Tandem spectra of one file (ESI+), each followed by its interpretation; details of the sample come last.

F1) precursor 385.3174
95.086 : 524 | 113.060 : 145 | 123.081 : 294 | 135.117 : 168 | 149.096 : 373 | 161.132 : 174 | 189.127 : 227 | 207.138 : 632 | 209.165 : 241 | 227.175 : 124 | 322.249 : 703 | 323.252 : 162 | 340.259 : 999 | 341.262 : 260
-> Tentative formulas, best first: C20H41N4O3+ 0.32. Mass differences fit C2H7N to 340.259. Fragments with one fitting formula: 161.132 C12H17+, 135.117 C10H15+, 123.081 C8H11O+, 113.060 C6H9O2+, 95.086 C7H11+. RT = 122 s

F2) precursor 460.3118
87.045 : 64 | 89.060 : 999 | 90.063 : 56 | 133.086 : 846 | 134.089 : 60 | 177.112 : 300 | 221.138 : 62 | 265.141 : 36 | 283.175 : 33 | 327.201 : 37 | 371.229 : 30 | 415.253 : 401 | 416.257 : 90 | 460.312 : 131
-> Tentatively PEG-10EO, CCOCCOCCOCCOCCOCCOCCOCCOCCOCCO (C20H42O10, [M+NH4]+). Class: Organooxygen compounds. RT = 124 s.
Possible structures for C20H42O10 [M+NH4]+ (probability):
- PEG-10EO, CCOCCOCCOCCOCCOCCOCCOCCOCCOCCO, p=55%
- other, p=45%
Peak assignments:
- 87.045 C4H7O2+
- 89.060 C4H9O2+
- 133.086 C6H13O3+
- 177.112 C8H17O4+
- 221.138 C10H21O5+
- 415.253 C18H39O10+ (loss of C2H7N)
- 460.312 precursor

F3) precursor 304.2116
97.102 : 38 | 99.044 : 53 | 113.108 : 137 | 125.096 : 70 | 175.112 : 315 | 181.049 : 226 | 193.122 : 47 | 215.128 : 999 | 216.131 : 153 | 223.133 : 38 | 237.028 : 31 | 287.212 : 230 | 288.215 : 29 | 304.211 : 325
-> C15H30NO5+; most likely C15H26O5 as [M+NH4]+. No structure assigned. RT = 136 s.
Peak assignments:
- 99.044 C5H7O2+
- 125.096 C8H13O+ (loss of C7H17NO4)
- 175.112 C12H15O+ (loss of C3H15NO4)
- 193.122 C12H17O2+ (loss of C3H13NO3)
- 215.128 C11H19O4+ (loss of C4H11NO)
- 304.211 precursor

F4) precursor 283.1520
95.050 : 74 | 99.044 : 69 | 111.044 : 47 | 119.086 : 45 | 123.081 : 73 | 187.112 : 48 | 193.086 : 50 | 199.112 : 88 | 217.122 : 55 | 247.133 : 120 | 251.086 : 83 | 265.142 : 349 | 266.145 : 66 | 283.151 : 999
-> Best ion formula, uncertain: C13H24NaO5+. A better scan would help confirm this. RT = 127 s.
Peak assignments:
- 95.050 C6H7O+ (loss of C7H17NaO4)
- 99.044 C5H7O2+ (loss of C8H17NaO3)
- 111.044 C6H7O2+ (loss of C7H17NaO3)
- 119.086 C9H11+ (loss of C4H13NaO5)
- 123.081 C8H11O+ (loss of C5H13NaO4)
- 187.112 C13H15O+ (loss of H9NaO4)
- 265.142 C13H22NaO4+ (loss of H2O)
- 283.151 precursor

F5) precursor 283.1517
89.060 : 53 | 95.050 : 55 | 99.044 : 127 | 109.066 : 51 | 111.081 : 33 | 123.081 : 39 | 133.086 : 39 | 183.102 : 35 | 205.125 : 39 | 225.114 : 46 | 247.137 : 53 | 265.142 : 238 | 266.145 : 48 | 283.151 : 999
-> C13H24NaO5+; most likely C13H24O5 as [M+Na]+. No structure assigned. A better scan would help confirm this. RT = 115 s.
Peak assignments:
- 89.060 C4H9O2+ (loss of C9H15NaO3)
- 95.050 C6H7O+ (loss of C7H17NaO4)
- 99.044 C5H7O2+ (loss of C8H17NaO3)
- 111.081 C7H11O+ (loss of C6H13NaO4)
- 123.081 C8H11O+ (loss of C5H13NaO4)
- 133.086 C6H13O3+ (loss of C7H11NaO2)
- 183.102 C10H15O3+ (loss of C3H9NaO2)
- 265.142 C13H22NaO4+ (loss of H2O)
- 283.151 precursor

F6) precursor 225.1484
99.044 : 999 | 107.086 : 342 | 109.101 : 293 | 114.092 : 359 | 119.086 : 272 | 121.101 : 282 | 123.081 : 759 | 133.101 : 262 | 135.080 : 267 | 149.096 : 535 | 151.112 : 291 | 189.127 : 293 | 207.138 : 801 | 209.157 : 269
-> C13H21O3+; most likely C13H20O3 as [M+H]+. No structure assigned. RT = 139 s.
Peak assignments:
- 99.044 C5H7O2+ (loss of C8H14O)
- 107.086 C8H11+ (loss of C5H10O3)
- 109.101 C8H13+ (loss of C5H8O3)
- 119.086 C9H11+ (loss of C4H10O3)
- 121.101 C9H13+ (loss of C4H8O3)
- 123.081 C8H11O+ (loss of C5H10O2)
- 133.101 C10H13+ (loss of C3H8O3)
- 135.080 C9H11O+ (loss of C4H10O2)
- 149.096 C10H13O+ (loss of C3H8O2)
- 151.112 C10H15O+ (loss of C3H6O2)
- 189.127 C13H17O+ (loss of 2 H2O)
- 207.138 C13H19O2+ (loss of H2O)

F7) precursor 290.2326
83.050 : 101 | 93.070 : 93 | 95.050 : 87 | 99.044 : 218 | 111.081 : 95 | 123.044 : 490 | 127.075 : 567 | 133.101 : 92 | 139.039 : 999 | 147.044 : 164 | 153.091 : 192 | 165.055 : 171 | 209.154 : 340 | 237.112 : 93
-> Best ion formula, uncertain: C15H32NO4+. A better scan would help confirm this. RT = 131 s.
Peak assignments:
- 83.050 C5H7O+
- 93.070 C7H9+ (loss of C8H23NO4)
- 95.050 C6H7O+ (loss of C9H25NO3)
- 99.044 C5H7O2+ (loss of C10H25NO2)
- 111.081 C7H11O+ (loss of C8H21NO3)
- 123.044 C7H7O2+ (loss of C8H25NO2)
- 127.075 C7H11O2+ (loss of C8H21NO2)
- 133.101 C10H13+ (loss of C5H19NO4)
- 153.091 C9H13O2+ (loss of C6H19NO2)
- 209.154 C13H21O2+ (loss of C2H11NO2)

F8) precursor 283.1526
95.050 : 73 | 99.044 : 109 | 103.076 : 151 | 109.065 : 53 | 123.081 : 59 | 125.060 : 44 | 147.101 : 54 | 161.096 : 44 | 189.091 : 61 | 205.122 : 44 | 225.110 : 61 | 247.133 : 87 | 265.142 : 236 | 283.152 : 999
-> Mass differences fit H2O to 265.142, 2 H2O to 247.133. Fragments with one fitting formula: 125.060 C7H9O2+, 123.081 C8H11O+, 109.065 C7H9O+, 103.076 C5H11O2+, 99.044 C5H7O2+, 95.050 C6H7O+. RT = 133 s

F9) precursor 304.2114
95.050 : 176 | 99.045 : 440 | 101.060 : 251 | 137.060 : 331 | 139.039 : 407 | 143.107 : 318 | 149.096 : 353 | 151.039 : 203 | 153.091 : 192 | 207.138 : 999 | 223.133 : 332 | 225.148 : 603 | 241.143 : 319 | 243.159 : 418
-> C15H30NO5+; most likely C15H26O5 as [M+NH4]+. No structure assigned. A better scan would help confirm this. RT = 125 s.
Peak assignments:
- 95.050 C6H7O+
- 99.045 C5H7O2+
- 101.060 C5H9O2+
- 137.060 C8H9O2+ (loss of C7H21NO3)
- 139.039 C7H7O3+ (loss of C8H23NO2)
- 143.107 C8H15O2+ (loss of C7H15NO3)
- 149.096 C10H13O+ (loss of C5H17NO4)
- 151.039 C8H7O3+ (loss of C7H23NO2)
- 153.091 C9H13O2+ (loss of C6H17NO3)
- 207.138 C13H19O2+ (loss of C2H11NO3)
- 223.133 C13H19O3+ (loss of C2H11NO2)
- 225.148 C13H21O3+ (loss of C2H9NO2)
- 241.143 C13H21O4+ (loss of C2H9NO)
- 243.159 C13H23O4+ (loss of C2H7NO)

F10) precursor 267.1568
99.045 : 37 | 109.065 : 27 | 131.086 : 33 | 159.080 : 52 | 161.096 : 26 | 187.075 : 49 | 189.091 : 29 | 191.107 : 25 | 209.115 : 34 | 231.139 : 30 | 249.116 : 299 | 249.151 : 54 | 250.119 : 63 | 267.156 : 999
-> Best ion formula, uncertain: C13H24NaO4+. This spectrum alone may not be enough to confirm it. RT = 136 s

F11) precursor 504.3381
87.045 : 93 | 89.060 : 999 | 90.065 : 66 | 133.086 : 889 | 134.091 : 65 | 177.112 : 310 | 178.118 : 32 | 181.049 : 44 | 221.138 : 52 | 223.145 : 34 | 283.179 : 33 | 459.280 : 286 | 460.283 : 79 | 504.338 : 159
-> Tentatively CCOCCOCCOCCOCCOCCOCCOCCOCCOCCOCCO (C22H46O11, [M+NH4]+). Class: Organooxygen compounds. RT = 132 s.
Possible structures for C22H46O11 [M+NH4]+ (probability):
- CCOCCOCCOCCOCCOCCOCCOCCOCCOCCOCCO, p=63%
- OCCOCCOCCOCCOCCCCOCCOCCOCCOCCOCCO, p=3%
- other, p=34%
Peak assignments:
- 87.045 C4H7O2+
- 89.060 C4H9O2+
- 133.086 C6H13O3+
- 177.112 C8H17O4+
- 181.049 C9H9O4+
- 221.138 C10H21O5+
- 459.280 C20H43O11+ (loss of C2H7N)
- 504.338 precursor

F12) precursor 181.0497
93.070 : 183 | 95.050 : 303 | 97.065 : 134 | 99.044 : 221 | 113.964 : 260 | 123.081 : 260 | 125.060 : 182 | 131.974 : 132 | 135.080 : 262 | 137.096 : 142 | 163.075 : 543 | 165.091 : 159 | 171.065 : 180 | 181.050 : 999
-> Ion formula C9H9O4+; adduct and structure open. RT = 125 s

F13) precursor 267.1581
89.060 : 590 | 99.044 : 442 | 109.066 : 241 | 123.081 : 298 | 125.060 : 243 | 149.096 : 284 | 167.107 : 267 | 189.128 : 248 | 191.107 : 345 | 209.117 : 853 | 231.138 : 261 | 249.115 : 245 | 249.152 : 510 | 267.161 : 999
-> Mass differences fit 2 H2O to 231.138. Fragments with one fitting formula: 125.060 C7H9O2+, 123.081 C8H11O+, 99.044 C5H7O2+, 89.060 C4H9O2+. RT = 118 s

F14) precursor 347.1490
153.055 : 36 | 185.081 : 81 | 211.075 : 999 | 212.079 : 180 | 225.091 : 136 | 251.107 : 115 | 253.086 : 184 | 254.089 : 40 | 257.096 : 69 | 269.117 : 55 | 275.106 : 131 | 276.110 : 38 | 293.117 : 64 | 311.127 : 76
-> [M+H]+ of C19H22O6; a weak lead is Oc1ccc2cc1-c1cc(ccc1O)CC(O)C(O)CC(O)C(O)C2 or something close to it. RT = 116 s.
Possible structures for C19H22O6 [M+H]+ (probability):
- Oc1ccc2cc1-c1cc(ccc1O)CC(O)C(O)CC(O)C(O)C2, p=35%
- Oc1ccc2cc1-c1cc(ccc1O)CC(O)C(O)C(O)CC(O)C2, p=11%
- other, p=54%
Peak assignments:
- 185.081 C9H13O4+ (loss of C10H10O2)
- 211.075 C14H11O2+ (loss of C5H12O4)
- 225.091 C15H13O2+ (loss of C4H10O4)
- 251.107 C17H15O2+ (loss of C2H8O4)
- 253.086 C16H13O3+ (loss of C3H10O3)
- 257.096 C19H13O+ (loss of H10O5)
- 269.117 C17H17O3+ (loss of C2H6O3)
- 275.106 C19H15O2+ (loss of H8O4)
- 293.117 C19H17O3+ (loss of 3 H2O)
- 311.127 C19H19O4+ (loss of 2 H2O)

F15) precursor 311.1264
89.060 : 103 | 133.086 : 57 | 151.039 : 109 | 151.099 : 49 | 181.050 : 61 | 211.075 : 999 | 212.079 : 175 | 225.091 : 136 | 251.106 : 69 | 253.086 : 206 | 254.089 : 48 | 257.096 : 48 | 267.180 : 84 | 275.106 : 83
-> Tentative formulas, best first: C19H19O4+ 0.13. Fragments with one fitting formula: 89.060 C4H9O2+. RT = 118 s

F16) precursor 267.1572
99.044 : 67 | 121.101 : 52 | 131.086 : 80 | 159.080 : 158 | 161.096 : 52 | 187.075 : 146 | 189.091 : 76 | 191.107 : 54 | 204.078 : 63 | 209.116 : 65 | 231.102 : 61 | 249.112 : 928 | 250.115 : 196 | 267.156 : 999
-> Best ion formula, uncertain: C13H24NaO4+. A better scan would help confirm this. RT = 143 s

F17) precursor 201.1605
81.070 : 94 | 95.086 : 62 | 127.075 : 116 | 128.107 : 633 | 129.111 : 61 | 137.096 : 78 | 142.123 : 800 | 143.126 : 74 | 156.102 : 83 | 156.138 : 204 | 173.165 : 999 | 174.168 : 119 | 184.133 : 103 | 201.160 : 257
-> C10H21N2O2+; most likely C10H20N2O2 as [M+H]+. No structure assigned. RT = 121 s.
Peak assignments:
- 81.070 C6H9+ (loss of C4H12N2O2)
- 95.086 C7H11+ (loss of C3H10N2O2)
- 127.075 C7H11O2+ (loss of C3H10N2)
- 128.107 C7H14NO+ (loss of C3H7NO)
- 137.096 C9H13O+ (loss of CH8N2O)
- 142.123 C8H16NO+ (loss of C2H5NO)
- 156.102 C8H14NO2+ (loss of C2H7N)
- 156.138 C9H18NO+ (loss of CH3NO)
- 173.165 C9H21N2O+ (loss of CO)
- 184.133 C10H18NO2+ (loss of NH3)
- 201.160 precursor

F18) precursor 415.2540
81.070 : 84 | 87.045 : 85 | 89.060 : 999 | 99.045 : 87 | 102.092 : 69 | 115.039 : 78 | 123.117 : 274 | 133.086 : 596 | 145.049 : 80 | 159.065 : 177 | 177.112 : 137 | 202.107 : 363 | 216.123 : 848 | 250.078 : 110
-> [M+H]+ of C18H38O10, probably Nonaethylene glycol, OCCOCCOCCOCCOCCOCCOCCOCCOCCO. RT = 132 s.
Possible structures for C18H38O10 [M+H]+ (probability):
- Nonaethylene glycol, OCCOCCOCCOCCOCCOCCOCCOCCOCCO, p=86%
- other, p=14%
Peak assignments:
- 81.070 C6H9+
- 87.045 C4H7O2+
- 89.060 C4H9O2+ from *CCOCCO
- 99.045 C5H7O2+
- 115.039 C5H7O3+
- 123.117 C9H15+
- 133.086 C6H13O3+ from *CCOCCOCCO
- 145.049 C6H9O4+
- 159.065 C7H11O4+
- 177.112 C8H17O4+ from *CCOCCOCCOCCO

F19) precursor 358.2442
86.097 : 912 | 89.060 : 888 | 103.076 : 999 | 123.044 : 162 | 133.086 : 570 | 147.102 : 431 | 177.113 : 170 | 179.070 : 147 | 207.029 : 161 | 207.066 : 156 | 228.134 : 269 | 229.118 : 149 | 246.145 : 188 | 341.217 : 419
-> Best ion formula, uncertain: C15H36NO8+. RT = 133 s.
Peak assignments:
- 89.060 C4H9O2+
- 103.076 C5H11O2+
- 123.044 C7H7O2+
- 133.086 C6H13O3+
- 147.102 C7H15O3+
- 177.113 C8H17O4+ (loss of C7H19NO4)
- 179.070 C10H11O3+ (loss of C5H25NO5)
- 341.217 C15H33O8+ (loss of NH3)

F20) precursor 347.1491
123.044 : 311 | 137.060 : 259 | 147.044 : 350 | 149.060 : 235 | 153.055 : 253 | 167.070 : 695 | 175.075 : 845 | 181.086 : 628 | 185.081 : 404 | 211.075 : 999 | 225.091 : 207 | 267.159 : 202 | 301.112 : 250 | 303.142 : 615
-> C19H23O6+; most likely C19H22O6 as [M+H]+. No structure assigned. RT = 122 s.
Peak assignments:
- 123.044 C7H7O2+
- 137.060 C8H9O2+
- 147.044 C9H7O2+
- 149.060 C9H9O2+ (loss of C10H14O4)
- 153.055 C8H9O3+ (loss of C11H14O3)
- 167.070 C9H11O3+ (loss of C10H12O3)
- 175.075 C11H11O2+ (loss of C8H12O4)
- 181.086 C10H13O3+ (loss of C9H10O3)
- 185.081 C9H13O4+ (loss of C10H10O2)
- 211.075 C14H11O2+ (loss of C5H12O4)
- 225.091 C15H13O2+ (loss of C4H10O4)

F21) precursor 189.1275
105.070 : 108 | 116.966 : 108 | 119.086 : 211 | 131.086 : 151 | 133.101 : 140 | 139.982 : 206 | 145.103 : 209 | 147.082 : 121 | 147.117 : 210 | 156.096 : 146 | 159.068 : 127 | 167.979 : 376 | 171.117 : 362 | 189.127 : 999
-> Ion formula C13H17O+; adduct and structure open. RT = 119 s

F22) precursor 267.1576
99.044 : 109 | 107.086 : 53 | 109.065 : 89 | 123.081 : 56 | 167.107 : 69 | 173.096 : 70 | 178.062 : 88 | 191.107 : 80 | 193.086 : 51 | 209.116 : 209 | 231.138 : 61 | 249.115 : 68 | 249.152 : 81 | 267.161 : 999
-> Mass differences fit 2 H2O to 231.138. Fragments with one fitting formula: 123.081 C8H11O+, 109.065 C7H9O+, 107.086 C8H11+, 99.044 C5H7O2+. RT = 124 s

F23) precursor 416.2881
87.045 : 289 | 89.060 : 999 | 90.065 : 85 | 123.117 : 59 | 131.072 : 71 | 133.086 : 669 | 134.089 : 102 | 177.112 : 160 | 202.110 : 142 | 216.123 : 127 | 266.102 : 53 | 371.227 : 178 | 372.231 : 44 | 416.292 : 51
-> C18H42NO9+; most likely C18H38O9 as [M+NH4]+. No structure assigned. RT = 124 s.
Possible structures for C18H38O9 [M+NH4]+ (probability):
- 3,6,9,12,15,18,21,24-octaoxahexacosan-1-ol, CCOCCOCCOCCOCCOCCOCCOCCOCCO, p=41%
- other, p=59%
Peak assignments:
- 87.045 C4H7O2+
- 89.060 C4H9O2+
- 123.117 C9H15+
- 133.086 C6H13O3+
- 177.112 C8H17O4+
- 216.123 C10H18NO4+
- 371.227 C16H35O9+ (loss of C2H7N)

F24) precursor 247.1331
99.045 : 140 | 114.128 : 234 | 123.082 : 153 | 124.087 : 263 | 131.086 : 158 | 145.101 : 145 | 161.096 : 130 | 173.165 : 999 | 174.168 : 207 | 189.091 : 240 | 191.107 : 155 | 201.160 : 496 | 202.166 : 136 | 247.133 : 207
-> Ion formula C15H19O3+; adduct and structure open. Some main peaks are unassigned, so the spectrum may be mixed. RT = 132 s

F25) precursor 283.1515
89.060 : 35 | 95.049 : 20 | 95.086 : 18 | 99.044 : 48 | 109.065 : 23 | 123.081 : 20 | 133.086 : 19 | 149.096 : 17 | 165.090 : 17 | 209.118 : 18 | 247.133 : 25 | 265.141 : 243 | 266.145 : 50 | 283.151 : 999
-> C13H24NaO5+; most likely C13H24O5 as [M+Na]+. No structure assigned. RT = 121 s.
Peak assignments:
- 89.060 C4H9O2+ (loss of C9H15NaO3)
- 95.049 C6H7O+ (loss of C7H17NaO4)
- 95.086 C7H11+ (loss of C6H13NaO5)
- 99.044 C5H7O2+ (loss of C8H17NaO3)
- 109.065 C7H9O+ (loss of C6H15NaO4)
- 123.081 C8H11O+ (loss of C5H13NaO4)
- 133.086 C6H13O3+ (loss of C7H11NaO2)
- 149.096 C10H13O+ (loss of C3H11NaO4)
- 165.090 C10H13O2+ (loss of C3H11NaO3)
- 209.118 C12H17O3+ (loss of CH7NaO2)
- 265.141 C13H22NaO4+ (loss of H2O)
- 283.151 precursor

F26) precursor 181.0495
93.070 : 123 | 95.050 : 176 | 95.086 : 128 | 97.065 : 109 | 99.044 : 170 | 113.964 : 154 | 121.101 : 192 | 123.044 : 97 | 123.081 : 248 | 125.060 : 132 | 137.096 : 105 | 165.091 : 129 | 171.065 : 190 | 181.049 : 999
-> Ion formula C9H9O4+; adduct and structure open. RT = 130 s

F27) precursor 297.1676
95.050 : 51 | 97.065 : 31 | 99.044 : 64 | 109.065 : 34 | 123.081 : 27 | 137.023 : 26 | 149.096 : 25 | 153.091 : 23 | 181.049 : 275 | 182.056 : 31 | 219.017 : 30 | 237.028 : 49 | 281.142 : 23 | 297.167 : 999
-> Best ion formula, uncertain: C14H26NaO5+. RT = 127 s

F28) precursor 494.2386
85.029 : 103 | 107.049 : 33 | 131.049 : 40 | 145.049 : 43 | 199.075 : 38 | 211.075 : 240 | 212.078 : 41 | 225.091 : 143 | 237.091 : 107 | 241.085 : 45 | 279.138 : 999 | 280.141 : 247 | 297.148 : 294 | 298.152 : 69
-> C25H36NO9+; most likely C25H32O9 as [M+NH4]+. No structure assigned. RT = 142 s

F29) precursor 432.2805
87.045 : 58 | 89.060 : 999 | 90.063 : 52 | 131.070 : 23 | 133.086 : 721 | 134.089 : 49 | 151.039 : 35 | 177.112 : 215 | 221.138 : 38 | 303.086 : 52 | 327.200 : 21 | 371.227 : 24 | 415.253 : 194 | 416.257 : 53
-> [M+NH4]+ of C18H38O10, probably Nonaethylene glycol, OCCOCCOCCOCCOCCOCCOCCOCCOCCO. RT = 124 s.
Possible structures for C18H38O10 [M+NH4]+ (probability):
- Nonaethylene glycol, OCCOCCOCCOCCOCCOCCOCCOCCOCCO, p=88%
- other, p=12%
Peak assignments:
- 87.045 C4H7O2+
- 89.060 C4H9O2+ from *CCOCCO
- 133.086 C6H13O3+ from *CCOCCOCCO
- 177.112 C8H17O4+ from *CCOCCOCCOCCO
- 415.253 C18H39O10+ (loss of NH3)

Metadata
Listed for the study as a whole: Homo sapiens, environmental samples
MS platform: Orbitrap (Q-Exactive)
Study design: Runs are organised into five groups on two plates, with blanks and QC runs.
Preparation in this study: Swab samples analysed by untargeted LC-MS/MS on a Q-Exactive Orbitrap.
Sample: material: swab
MassIVE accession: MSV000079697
